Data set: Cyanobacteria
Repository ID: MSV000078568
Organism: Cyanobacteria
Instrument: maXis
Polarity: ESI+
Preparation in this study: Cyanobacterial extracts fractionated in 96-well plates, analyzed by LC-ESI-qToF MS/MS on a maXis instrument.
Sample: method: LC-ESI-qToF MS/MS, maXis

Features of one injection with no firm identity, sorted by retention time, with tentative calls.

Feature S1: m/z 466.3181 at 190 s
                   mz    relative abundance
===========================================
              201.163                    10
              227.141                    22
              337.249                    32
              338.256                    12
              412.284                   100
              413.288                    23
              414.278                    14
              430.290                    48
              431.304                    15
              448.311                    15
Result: Tentatively glycocholic acid, CC(CCC(=O)NCC(=O)O)C1CCC2C3C(O)CC4CC(O)CCC4(C)C3CC(O)C12C or a related isomer (C26H43NO6, [M+H]+). Class: Steroids and steroid derivatives. (p = 0.55).
Fragment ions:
m/z 448.311 C26H42NO5+ (H2O lost)
m/z 430.290 C26H40NO4+ (2 H2O lost)
m/z 412.284 C26H38NO3+ (3 H2O lost)
m/z 338.256 C16H36NO6+ (C10H8 lost)
m/z 337.249 C24H33O+ (C2H11NO5 lost)
m/z 227.141 C16H19O+
m/z 201.163 C15H21+
Possible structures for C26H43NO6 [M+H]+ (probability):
glycocholic acid, CC(CCC(=O)NCC(=O)O)C1CCC2C3C(O)CC4CC(O)CCC4(C)C3CC(O)C12C, p=10%
glycohyocholic acid, CC(CCC(=O)NCC(=O)O)C1CCC2C3C(O)C(O)C4CC(O)CCC4(C)C3CCC12C, p=6%
CC(CCC(=O)NCC(=O)O)C1CCC2C3(O)CCC4CC(O)CCC4(C)C3CC(O)C12C, p=4%
other, p=80%

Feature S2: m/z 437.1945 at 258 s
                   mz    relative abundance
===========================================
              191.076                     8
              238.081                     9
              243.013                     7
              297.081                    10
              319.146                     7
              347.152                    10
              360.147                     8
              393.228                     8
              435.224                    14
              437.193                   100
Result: Best ion formula, uncertain: C24H30NaO6+. This ion alone may not settle the call.

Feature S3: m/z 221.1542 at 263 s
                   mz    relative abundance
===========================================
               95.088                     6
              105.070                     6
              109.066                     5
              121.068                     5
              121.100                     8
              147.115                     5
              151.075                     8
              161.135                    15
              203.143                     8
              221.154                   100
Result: Best ion formula, uncertain: C14H21O2+.

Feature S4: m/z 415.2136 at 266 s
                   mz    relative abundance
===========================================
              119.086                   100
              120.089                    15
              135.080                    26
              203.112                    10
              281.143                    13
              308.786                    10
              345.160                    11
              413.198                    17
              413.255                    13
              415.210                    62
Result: Best ion formula, uncertain: C24H31O6+. (p = 0.60).
Fragment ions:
m/z 415.210 precursor
m/z 135.080 C9H11O+
m/z 119.086 C9H11+

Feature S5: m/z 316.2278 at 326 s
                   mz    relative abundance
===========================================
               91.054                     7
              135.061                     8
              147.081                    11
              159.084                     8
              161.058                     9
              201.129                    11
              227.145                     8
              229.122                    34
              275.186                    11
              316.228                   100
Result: Best ion formula, uncertain: C20H30NO2+.

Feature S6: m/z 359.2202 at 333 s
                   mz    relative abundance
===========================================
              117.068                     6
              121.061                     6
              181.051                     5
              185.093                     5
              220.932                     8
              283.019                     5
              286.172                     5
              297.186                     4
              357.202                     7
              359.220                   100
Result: Best ion formula, uncertain: C20H32NaO4+. A better scan would help confirm this.

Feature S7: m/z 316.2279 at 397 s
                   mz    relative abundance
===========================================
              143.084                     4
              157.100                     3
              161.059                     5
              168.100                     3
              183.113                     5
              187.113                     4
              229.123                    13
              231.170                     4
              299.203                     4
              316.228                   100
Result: Best ion formula, uncertain: C20H30NO2+.

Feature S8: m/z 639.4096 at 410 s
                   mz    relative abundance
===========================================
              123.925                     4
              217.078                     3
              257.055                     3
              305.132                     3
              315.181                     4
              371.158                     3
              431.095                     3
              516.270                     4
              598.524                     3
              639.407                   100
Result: Best ion formula, uncertain: C33H60NaO10+. This ion alone may not settle the call.
